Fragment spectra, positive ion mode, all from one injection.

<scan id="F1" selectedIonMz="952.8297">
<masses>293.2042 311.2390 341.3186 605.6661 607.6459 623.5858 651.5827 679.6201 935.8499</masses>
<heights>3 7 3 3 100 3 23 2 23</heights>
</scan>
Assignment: Best ion formula, uncertain: C61H110NO6+. Eluted at 71.7 min.

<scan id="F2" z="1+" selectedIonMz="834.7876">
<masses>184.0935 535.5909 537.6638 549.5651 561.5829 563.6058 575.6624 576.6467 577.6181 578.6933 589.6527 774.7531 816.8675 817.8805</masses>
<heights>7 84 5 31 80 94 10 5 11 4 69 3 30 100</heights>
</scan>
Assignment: Best ion formula, uncertain: C53H104NO5+. A better scan would help confirm this. Eluted at 71.7 min.

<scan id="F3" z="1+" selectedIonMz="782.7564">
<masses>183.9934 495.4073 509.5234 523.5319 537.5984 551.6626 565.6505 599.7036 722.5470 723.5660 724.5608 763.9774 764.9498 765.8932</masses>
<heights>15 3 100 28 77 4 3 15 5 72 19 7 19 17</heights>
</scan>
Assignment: Composition C49H100NO5+; not identified further. A better scan would help confirm this. Some main peaks are unassigned, so the spectrum may be mixed. Eluted at 71.7 min.

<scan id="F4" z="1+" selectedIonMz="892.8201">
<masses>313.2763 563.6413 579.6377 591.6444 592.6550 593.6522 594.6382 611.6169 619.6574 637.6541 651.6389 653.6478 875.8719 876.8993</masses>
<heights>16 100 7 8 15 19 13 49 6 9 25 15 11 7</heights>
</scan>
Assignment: Best ion formula, uncertain: C56H108NO6+. What was isolated is the M+2 isotope of that ion. Eluted at 71.7 min.

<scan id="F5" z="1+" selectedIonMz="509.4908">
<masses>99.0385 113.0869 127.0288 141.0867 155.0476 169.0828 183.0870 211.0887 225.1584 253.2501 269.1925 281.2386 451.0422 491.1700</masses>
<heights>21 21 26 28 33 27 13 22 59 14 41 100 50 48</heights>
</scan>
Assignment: Best ion formula, uncertain: C33H65O3+. A better scan would help confirm this. Some main peaks are unassigned, so the spectrum may be mixed. Eluted at 71.8 min.

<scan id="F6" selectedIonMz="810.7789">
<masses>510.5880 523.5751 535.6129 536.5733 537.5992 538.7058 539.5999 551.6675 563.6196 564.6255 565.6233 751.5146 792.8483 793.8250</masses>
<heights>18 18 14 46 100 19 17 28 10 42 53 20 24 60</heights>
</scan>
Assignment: Best ion formula, uncertain: C51H102NO5+. What was isolated is the M+2 isotope of that ion. Eluted at 71.8 min.

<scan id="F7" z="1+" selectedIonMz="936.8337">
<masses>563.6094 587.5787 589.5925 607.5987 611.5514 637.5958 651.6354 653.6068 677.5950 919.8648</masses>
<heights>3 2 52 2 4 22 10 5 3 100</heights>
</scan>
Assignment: Best ion formula, uncertain: C61H110NO5+. A better scan would help confirm this. Eluted at 71.8 min.

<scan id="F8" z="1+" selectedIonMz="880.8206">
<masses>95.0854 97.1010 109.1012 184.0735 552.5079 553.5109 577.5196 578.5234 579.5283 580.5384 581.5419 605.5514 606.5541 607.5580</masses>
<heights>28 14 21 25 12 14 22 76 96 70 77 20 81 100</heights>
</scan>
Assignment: Best ion formula, uncertain: C55H108NO6+. What was isolated is the M+2 isotope of that ion. Eluted at 71.8 min.

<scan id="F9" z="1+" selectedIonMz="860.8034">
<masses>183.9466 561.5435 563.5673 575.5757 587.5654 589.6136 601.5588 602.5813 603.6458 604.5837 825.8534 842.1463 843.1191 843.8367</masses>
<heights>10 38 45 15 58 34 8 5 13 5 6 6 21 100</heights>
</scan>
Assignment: Best ion formula, uncertain: C55H106NO5+. Eluted at 71.9 min.

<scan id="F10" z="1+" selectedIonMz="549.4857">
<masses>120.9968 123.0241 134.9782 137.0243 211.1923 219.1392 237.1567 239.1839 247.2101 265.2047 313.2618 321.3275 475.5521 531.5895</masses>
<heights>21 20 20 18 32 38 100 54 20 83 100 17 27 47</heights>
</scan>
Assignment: Composition C35H65O4+; not identified further. A better scan would help confirm this. Eluted at 71.9 min.

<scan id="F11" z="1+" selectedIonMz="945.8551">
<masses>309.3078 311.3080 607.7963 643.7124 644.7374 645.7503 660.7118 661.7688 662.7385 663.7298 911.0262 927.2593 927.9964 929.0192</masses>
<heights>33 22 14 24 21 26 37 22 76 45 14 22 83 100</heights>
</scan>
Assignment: Best ion formula, uncertain: C59H113N2O6+. Another ion of the same compound would help confirm this. Eluted at 71.9 min.

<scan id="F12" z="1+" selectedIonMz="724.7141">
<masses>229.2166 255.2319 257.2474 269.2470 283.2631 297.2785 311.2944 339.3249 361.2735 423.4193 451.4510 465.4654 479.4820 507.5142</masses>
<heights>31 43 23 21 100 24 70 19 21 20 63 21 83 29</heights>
<label>"C14H29O2+" "C16H31O2+" "C16H33O2+" "C17H33O2+" "C18H35O2+" "C19H37O2+" "C20H39O2+" "C22H43O2+" "" "C28H55O2+" "C30H59O2+" "C31H61O2+" "C32H63O2+" "C34H67O2+"</label>
</scan>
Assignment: Best ion formula, uncertain: C46H94NO4+. (p = 0.68). Eluted at 71.9 min.

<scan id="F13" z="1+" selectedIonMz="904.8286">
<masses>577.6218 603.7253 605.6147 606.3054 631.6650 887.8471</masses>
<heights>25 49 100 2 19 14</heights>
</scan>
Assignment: Composition C57H110NO6+; not identified further. A better scan would help confirm this. Eluted at 72.0 min.

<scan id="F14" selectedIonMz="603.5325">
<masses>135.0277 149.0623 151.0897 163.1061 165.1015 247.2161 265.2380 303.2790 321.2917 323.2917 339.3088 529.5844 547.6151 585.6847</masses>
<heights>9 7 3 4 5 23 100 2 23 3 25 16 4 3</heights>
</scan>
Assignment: Composition C39H71O4+; not identified further. A better scan would help confirm this. Some main peaks are unassigned, so the spectrum may be mixed. Eluted at 72.0 min.

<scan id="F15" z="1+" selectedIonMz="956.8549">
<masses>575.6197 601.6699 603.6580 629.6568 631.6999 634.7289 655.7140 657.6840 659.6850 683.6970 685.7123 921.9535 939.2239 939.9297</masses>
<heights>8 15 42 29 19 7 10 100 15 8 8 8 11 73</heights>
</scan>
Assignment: Best ion formula, uncertain: C61H112NO6+. What was isolated is the M+2 isotope of that ion. Eluted at 72.1 min.

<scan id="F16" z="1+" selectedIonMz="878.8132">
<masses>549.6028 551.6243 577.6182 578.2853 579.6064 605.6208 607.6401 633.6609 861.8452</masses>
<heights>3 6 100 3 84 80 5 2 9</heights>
<label>"" "" "" "" "C39H79O2+" "" "C41H83O2+" "" ""</label>
</scan>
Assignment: Best ion formula, uncertain: C55H108NO6+. (p = 0.83). Eluted at 72.1 min.

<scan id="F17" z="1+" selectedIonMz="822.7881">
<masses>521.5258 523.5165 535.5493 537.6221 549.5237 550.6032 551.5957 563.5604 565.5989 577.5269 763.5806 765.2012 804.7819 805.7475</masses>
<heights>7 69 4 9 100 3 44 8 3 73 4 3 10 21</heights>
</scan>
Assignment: C52H104NO5+; most likely C52H100O5 as [M+NH4]+. No structure assigned. Eluted at 72.1 min.

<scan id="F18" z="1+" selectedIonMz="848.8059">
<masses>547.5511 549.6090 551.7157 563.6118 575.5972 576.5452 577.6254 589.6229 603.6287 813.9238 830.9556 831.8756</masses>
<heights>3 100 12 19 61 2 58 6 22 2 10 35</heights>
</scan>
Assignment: Best ion formula, uncertain: C54H106NO5+. A better scan would help confirm this. Eluted at 72.1 min.

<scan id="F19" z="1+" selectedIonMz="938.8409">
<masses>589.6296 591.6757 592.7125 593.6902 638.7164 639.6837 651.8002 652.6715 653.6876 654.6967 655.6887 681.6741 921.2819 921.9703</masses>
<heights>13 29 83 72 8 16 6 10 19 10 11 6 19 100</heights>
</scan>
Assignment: Best ion formula, uncertain: C61H110NO5+. What was isolated is the M+2 isotope of that ion. Eluted at 72.2 min.

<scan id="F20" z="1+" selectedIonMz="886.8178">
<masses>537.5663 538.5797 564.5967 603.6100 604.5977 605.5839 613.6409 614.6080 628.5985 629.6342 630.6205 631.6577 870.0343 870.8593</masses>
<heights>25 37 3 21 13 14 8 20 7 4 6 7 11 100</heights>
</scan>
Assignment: Best ion formula, uncertain: C57H108NO5+. A better scan would help confirm this. Eluted at 72.2 min.

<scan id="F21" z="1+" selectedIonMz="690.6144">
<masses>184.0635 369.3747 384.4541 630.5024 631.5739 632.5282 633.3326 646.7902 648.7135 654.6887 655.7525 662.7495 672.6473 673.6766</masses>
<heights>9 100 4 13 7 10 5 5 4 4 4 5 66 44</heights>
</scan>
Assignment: Likely inorganic or metal-containing ion. (p = 0.65). Eluted at 72.3 min.

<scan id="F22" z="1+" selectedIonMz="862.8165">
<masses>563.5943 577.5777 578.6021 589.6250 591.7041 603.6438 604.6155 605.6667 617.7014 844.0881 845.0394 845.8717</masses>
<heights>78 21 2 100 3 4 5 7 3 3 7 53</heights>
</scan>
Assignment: Best ion formula, uncertain: C55H108NO5+. A better scan would help confirm this. Eluted at 72.3 min.

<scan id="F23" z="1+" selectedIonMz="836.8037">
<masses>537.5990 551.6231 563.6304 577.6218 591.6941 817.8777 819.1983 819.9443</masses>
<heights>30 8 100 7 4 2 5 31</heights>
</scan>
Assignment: Best ion formula, uncertain: C53H106NO5+. Eluted at 72.3 min.

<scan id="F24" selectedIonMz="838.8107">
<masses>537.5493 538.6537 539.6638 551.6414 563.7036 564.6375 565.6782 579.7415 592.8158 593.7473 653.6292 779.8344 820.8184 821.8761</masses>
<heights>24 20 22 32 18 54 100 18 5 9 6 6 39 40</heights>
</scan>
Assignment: Best ion formula, uncertain: C53H106NO5+. What was isolated is the M+2 isotope of that ion. Eluted at 72.4 min.

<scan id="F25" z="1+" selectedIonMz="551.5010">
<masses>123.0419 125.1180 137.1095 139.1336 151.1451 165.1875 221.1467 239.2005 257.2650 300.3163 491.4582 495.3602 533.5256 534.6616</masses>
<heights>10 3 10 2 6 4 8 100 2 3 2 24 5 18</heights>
<label>"" "" "" "" "" "" "" "C15H27O2+" "" "" "" "" "" ""</label>
</scan>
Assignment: Best ion formula, uncertain: C35H67O4+. (p = 0.70). Eluted at 72.4 min.

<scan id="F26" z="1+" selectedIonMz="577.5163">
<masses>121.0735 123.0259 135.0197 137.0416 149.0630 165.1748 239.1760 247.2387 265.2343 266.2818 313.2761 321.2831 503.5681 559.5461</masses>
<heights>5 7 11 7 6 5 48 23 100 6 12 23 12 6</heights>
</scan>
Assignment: Composition C37H69O4+; not identified further. A better scan would help confirm this. Eluted at 72.5 min.

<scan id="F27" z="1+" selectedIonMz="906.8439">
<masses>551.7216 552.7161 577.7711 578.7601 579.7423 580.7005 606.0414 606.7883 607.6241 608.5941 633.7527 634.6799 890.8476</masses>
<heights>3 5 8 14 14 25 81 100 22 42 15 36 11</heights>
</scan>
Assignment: Best ion formula, uncertain: C57H112NO6+. Eluted at 72.5 min.

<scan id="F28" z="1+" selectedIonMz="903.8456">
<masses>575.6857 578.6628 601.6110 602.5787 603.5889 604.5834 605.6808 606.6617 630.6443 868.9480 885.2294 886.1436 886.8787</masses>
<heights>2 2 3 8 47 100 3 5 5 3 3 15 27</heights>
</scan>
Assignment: Best ion formula, uncertain: C57H111N2O5+. Another ion of the same compound would help confirm this. Eluted at 72.5 min.

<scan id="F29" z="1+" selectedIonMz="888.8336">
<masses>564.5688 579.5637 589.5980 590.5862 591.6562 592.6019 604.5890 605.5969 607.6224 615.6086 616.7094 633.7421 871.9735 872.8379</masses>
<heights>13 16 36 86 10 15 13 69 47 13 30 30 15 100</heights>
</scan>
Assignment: Best ion formula, uncertain: C57H110NO5+. A better scan would help confirm this. Eluted at 72.5 min.

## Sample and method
Sample origin: Homo sapiens
Instrument: LTQ Orbitrap Velos
Preparation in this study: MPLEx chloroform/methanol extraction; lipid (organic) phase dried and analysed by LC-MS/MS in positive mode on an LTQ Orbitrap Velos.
This injection: method: lipidomics, positive mode; treatment: mock infection; material: Calu-3 2B4 cells; time: 12 hours
Study: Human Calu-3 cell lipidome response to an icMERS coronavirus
